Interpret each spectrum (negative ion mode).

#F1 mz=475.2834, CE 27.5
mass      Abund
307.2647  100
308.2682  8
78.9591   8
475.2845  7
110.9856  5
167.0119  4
C24H44O7P-; most likely C24H45O7P as [M-H]-. No structure assigned.
Candidates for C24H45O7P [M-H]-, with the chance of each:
- CCCCCC=CCC=CCCCCCCCCCC(=O)OCC(O)COP(=O)(O)OC (in silico) 0.13
- none of these 0.87
Peak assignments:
- 78.9591 O3P-
- 110.9856 CH4O4P-
- 167.0119 C4H8O5P-
- 307.2647 C20H35O2-
- 475.2845 C24H44O7P- precursor

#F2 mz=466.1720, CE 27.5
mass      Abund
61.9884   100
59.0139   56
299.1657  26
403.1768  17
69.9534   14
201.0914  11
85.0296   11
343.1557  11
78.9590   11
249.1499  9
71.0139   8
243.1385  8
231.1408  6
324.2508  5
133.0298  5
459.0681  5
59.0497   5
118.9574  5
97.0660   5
Best ion formula, uncertain: C22H28NO10-.
Peak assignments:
- 59.0139 C2H3O2-
- 59.0497 C3H7O-
- 71.0139 C3H3O2-
- 85.0296 C4H5O2-
- 97.0660 C6H9O-
- 133.0298 C8H5O2-
- 201.0914 C13H13O2-
- 243.1385 C16H19O2-
- 249.1499 C15H21O3-
- 299.1657 C19H23O3-
- 343.1557 C20H23O5-

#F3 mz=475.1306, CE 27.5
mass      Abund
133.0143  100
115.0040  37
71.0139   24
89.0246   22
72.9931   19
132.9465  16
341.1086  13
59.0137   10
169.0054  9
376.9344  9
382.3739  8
Best ion formula, uncertain: C16H27O16-.
Peak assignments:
- 59.0137 C2H3O2-
- 71.0139 C3H3O2-
- 72.9931 C2HO3-
- 89.0246 C3H5O3-
- 115.0040 C4H3O4-
- 133.0143 C4H5O5-
- 341.1086 C12H21O11-

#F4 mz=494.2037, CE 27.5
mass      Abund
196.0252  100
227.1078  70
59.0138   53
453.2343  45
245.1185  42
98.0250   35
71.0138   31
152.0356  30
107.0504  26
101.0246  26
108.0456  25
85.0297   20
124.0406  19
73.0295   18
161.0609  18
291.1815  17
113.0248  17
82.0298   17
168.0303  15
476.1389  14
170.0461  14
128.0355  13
Tentative formulas, best first: C24H32NO10- (score 0.82, explains 90%). If C24H32NO10-: main product ions: 291.1815 C14H27O6-, 245.1185 C15H17O3-, 227.1078 C15H15O2-, 196.0252 C8H6NO5-, 170.0461 C7H8NO4-, 168.0303 C7H6NO4-, 161.0609 C10H9O2-, 152.0356 C7H6NO3-, 128.0355 C5H6NO3-, 124.0406 C6H6NO2-, 113.0248 C5H5O3-, 108.0456 C6H6NO-, 107.0504 C7H7O-, 101.0246 C4H5O3-, 98.0250 C4H4NO2-, 85.0297 C4H5O2-, 82.0298 C4H4NO-, 73.0295 C3H5O2-, 71.0138 C3H3O2-, 59.0138 C2H3O2-.

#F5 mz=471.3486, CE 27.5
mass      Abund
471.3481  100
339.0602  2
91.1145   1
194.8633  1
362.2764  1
Best ion formula, uncertain: C30H47O4-.

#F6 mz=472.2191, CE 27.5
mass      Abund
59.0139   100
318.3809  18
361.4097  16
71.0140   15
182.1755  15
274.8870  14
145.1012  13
Tentative formulas, best first: C22H34NO10- (score 0.25, explains 42%). Small ions: 71.0140 C3H3O2-, 59.0139 C2H3O2-.

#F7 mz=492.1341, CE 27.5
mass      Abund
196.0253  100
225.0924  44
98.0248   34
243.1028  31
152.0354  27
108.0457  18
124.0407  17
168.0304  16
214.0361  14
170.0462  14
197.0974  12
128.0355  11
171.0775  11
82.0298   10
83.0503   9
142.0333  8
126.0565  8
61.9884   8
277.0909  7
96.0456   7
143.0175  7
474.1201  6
Tentative formulas, best first: C23H26NO9S- (score 0.64, explains 96%). The first would be C23H27NO9S as [M-H]-. If C23H26NO9S-: peaks explained: 277.0909 C15H17O3S-, 243.1028 C15H15O3-, 225.0924 C15H13O2-, 214.0361 C8H8NO6-, 197.0974 C14H13O-, 196.0253 C8H6NO5-, 170.0462 C7H8NO4-, 168.0304 C7H6NO4-, 152.0354 C7H6NO3-, 143.0175 C6H7O2S-, 142.0333 C6H8NOS-, 128.0355 C5H6NO3-, 126.0565 C6H8NO2-, 124.0407 C6H6NO2-, 108.0457 C6H6NO-, 98.0248 C4H4NO2-, 96.0456 C5H6NO-, 83.0503 C5H7O-, 82.0298 C4H4NO-.

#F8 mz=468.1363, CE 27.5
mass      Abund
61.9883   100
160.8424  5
Tentative formulas, best first: C17H26NO14- (score 0.61, explains 54%).

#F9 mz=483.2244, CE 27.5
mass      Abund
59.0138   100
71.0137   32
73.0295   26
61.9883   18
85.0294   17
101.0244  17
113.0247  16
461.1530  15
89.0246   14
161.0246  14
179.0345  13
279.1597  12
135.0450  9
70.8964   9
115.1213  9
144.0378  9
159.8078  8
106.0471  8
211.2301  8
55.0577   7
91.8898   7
Best ion formula, uncertain: C24H35O10-.
Peak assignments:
- 59.0138 C2H3O2-
- 71.0137 C3H3O2-
- 73.0295 C3H5O2-
- 85.0294 C4H5O2-
- 89.0246 C3H5O3-
- 101.0244 C4H5O3-
- 113.0247 C5H5O3-
- 135.0450 C8H7O2-
- 161.0246 C9H5O3-
- 179.0345 C9H7O4-
- 279.1597 C16H23O4-

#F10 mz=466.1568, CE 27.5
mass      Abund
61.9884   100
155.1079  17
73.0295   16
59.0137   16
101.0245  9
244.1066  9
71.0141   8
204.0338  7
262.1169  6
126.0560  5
Tentative formulas, best first: C22H29ClN3O4S- (score 0.17, explains 96%). Small ions: 155.1079 C9H15O2-, 126.0560 C6H8NO2-, 101.0245 C4H5O3-, 73.0295 C3H5O2-, 71.0141 C3H3O2-, 59.0137 C2H3O2-.

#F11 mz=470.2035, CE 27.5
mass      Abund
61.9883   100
Tentative formulas, best first: C22H32NO10- (score 0.80, explains 84%).

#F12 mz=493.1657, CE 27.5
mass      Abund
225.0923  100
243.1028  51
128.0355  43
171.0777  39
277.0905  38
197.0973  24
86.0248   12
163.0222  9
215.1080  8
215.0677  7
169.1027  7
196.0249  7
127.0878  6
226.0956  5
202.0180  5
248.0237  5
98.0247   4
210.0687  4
Tentative formulas, best first: C23H29N2O8S- (score 0.22, explains 100%). Small ions: 171.0777 C7H11N2O3-, 169.1027 C13H13-, 128.0355 C5H6NO3-, 127.0878 C6H11N2O-, 86.0248 C3H4NO2-.

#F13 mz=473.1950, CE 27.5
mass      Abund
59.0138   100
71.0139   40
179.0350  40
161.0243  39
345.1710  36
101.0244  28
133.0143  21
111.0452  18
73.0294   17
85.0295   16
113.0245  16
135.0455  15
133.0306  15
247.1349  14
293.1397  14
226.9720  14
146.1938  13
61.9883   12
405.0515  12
Small ions: 113.0245 C5H5O3-, 111.0452 C6H7O2-, 101.0244 C4H5O3-, 85.0295 C4H5O2-, 73.0294 C3H5O2-, 71.0139 C3H3O2-, 59.0138 C2H3O2-. Commonly read as 113.0245 (hexuronic acid or hexose fragment), though other structures fit.

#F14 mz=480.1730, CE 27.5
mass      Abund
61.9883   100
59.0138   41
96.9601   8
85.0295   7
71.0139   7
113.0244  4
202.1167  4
Small ions: 85.0295 C4H5O2-, 71.0139 C3H3O2-, 59.0138 C2H3O2-.

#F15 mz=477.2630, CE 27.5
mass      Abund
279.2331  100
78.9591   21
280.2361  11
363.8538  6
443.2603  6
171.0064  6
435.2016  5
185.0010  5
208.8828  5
Tentative formulas, best first: C23H42O8P- (score 0.71, explains 60%). The first would be C23H43O8P as [M-H]-. If C23H42O8P-: fragments: 279.2331 C18H31O2-, 185.0010 C7H6O4P-, 171.0064 C3H8O6P-, 78.9591 O3P-.

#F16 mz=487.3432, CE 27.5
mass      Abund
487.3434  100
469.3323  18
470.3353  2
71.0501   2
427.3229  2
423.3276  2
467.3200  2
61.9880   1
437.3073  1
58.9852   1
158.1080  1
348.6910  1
[M-H]- of C30H48O5; best candidate, uncertain: euscaphic acid, CC1CCC2(C(=O)O)CCC3(C)C(=CCC4C5(C)CC(O)C(O)C(C)(C)C5CCC43C)C2C1(C)O.
Candidates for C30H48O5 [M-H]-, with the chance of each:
- euscaphic acid, CC1CCC2(C(=O)O)CCC3(C)C(=CCC4C5(C)CC(O)C(O)C(C)(C)C5CCC43C)C2C1(C)O 0.51
- uncaric acid, CC1CCC2(C(=O)O)CCC3(C)C(=CCC4C5(C)CCC(O)C(C)(C)C5C(O)CC43C)C2C1(C)O 0.17
- CC1CCC2(C(=O)O)CCC34CC3(CCC3C5(C)CC(O)C(O)C(C)(C)C5CCC34C)C2C1(C)O 0.04
- CC1CCC2(C(=O)O)CCC3(C)C(=CCC4C5(C)C(O)CC(O)C(C)(C)C5CCC43C)C2C1(C)O 0.03
- none of these 0.25
Peak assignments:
- 71.0501 C4H7O-
- 423.3276 C29H43O2-
- 427.3229 C28H43O3-
- 437.3073 C29H41O3-
- 469.3323 C30H45O4-
- 487.3434 C30H47O5- precursor

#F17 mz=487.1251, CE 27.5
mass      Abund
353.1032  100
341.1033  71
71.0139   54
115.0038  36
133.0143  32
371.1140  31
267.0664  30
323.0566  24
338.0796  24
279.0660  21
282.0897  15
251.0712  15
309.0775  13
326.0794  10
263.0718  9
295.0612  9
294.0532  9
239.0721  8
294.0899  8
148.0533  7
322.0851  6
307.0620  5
Likely COc1cc(C2Oc3c(OC)cc(C=CC(=O)OC(CC(=O)O)C(=O)O)cc3C2CO)ccc1O (C24H24O11, [M-H]-). Likely class: 2-arylbenzofuran flavonoids.
Candidates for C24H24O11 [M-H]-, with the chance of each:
- COc1cc(C2Oc3c(OC)cc(C=CC(=O)OC(CC(=O)O)C(=O)O)cc3C2CO)ccc1O 0.73
- none of these 0.27
Peak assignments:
- 71.0139 C3H3O2-
- 115.0038 C4H3O4- from *C(CC(=O)O)C(=O)O
- 133.0143 C4H5O5- from *OC(CC(=O)O)C(=O)O
- 239.0721 C15H11O3-
- 251.0712 C16H11O3-
- 263.0718 C17H11O3-
- 267.0664 C16H11O4-
- 279.0660 C17H11O4-
- 282.0897 C17H14O4-•
- 295.0612 C17H11O5-
- 307.0620 C18H11O5-
- 309.0775 C18H13O5-
- 323.0566 C18H11O6-
- 326.0794 C18H14O6-•
- 338.0796 C19H14O6-•
- 341.1033 C19H17O6-
- 353.1032 C20H17O6- from *C(=O)C=Cc1cc(OC)c2c(c1)C(CO)C(c1ccc(O)c(OC)c1)O2
- 371.1140 C20H19O7-

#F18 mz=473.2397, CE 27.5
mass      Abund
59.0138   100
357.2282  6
Best ion formula, uncertain: C23H37O10-.
Peak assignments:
- 59.0138 C2H3O2-
- 357.2282 C19H33O6-

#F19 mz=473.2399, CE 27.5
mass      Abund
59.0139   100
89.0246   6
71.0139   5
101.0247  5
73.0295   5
C23H37O10-; most likely C23H38O10 as [M-H]-. No structure assigned. Likely class: Prenol lipids.
Peak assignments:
- 59.0139 C2H3O2-
- 71.0139 C3H3O2-
- 73.0295 C3H5O2-
- 89.0246 C3H5O3-
- 101.0247 C4H5O3-

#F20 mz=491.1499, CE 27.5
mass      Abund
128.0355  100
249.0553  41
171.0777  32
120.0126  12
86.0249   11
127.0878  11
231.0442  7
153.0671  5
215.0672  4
Tentative formulas, best first: C23H27N2O8S- (score 0.43, explains 98%). Small ions: 171.0777 C7H11N2O3-, 153.0671 C7H9N2O2-, 128.0355 C5H6NO3-, 127.0878 C6H11N2O-, 86.0249 C3H4NO2-.

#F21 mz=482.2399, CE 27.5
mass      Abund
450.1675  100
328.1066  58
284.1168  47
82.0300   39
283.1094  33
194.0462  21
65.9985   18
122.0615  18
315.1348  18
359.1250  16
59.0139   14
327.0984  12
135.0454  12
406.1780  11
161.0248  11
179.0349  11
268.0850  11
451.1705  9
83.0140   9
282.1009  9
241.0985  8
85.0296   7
Small ions: 122.0615 C7H8NO-, 85.0296 C4H5O2-, 83.0140 C4H3O2-, 82.0300 C4H4NO-, 59.0139 C2H3O2-.

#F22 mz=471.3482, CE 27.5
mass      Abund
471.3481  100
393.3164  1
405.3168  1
C30H47O4-; most likely C30H48O4 as [M-H]-. No structure assigned.
Peak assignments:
- 393.3164 C28H41O-
- 405.3168 C29H41O-
- 471.3481 C30H47O4- precursor

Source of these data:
Organism listed for the study: Leonurus japonicus
MS platform: Q Exactive
Project: Reference metabolome of Leonurus japonicus, several tissues, redundant spectra removed
